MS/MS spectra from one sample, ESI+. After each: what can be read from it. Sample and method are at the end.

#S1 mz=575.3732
95.086 21 C7H11+
97.065 21 C6H9O+
109.101 21 C8H13+
123.081 20
126.022 86 C2H8NO3S+
145.102 37 C11H13+
159.117 40 C12H15+
213.164 19 C16H21+
227.180 19 C17H23+
253.195 28 C19H25+
379.300 61
504.315 100 C29H46NO4S+
505.318 34
522.327 35 C29H48NO5S+
Which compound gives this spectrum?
Tentatively CC(CCCC(C)C1CCC2C3C(O)CC4CC(O)CCC4(C)C3CC(O)C12C)C(=O)NCCS(=O)(=O)O or a related isomer (C29H51NO7S, [M+NH4]+). Likely class: Steroids and steroid derivatives. Confidence 0.52. It comes off at 247 s.
Ranked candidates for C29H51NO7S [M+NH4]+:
CC(CCCC(C)C1CCC2C3C(O)CC4CC(O)CCC4(C)C3CC(O)C12C)C(=O)NCCS(=O)(=O)O: 0.25
other: 0.75

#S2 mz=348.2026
55.055 37 C4H7+
69.070 22 C5H9+
73.065 21 C4H9O+
95.086 30 C7H11+
97.065 87 C6H9O+
99.044 100 C5H7O2+
99.081 36 C6H11O+
101.060 25 C5H9O2+
107.086 23 C8H11+
111.081 22 C7H11O+
113.060 29 C6H9O2+
119.086 29 C9H11+
121.102 26
123.081 41
What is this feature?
Ion C16H30NO7+, likely [M+NH4]+ of C16H26O7; structure open. This scan alone may not settle the call. Confidence 0.87. It comes off at 250 s.

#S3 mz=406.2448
55.055 25 C4H7+
59.050 23 C3H7O+
85.065 23 C5H9O+
95.086 43 C7H11+
97.065 100 C6H9O+
99.044 69 C5H7O2+
99.081 36 C6H11O+
101.060 57 C5H9O2+
107.086 22 C8H11+
109.101 26 C8H13+
111.081 36 C7H11O+
113.060 55 C6H9O2+
121.101 30
123.081 51
Annotation?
Ion C19H36NO8+, likely [M+NH4]+ of C19H32O8; structure open. Confidence 0.87. It comes off at 252 s.

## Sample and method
Organism: Mus musculus
Acquired on: Q Exactive
Treatment: mono-colonized with Paraprevotella clara
Material: feces
Project: Mono-Colonized GF Reporter Mice
Keywords: Germ-free, Mouse
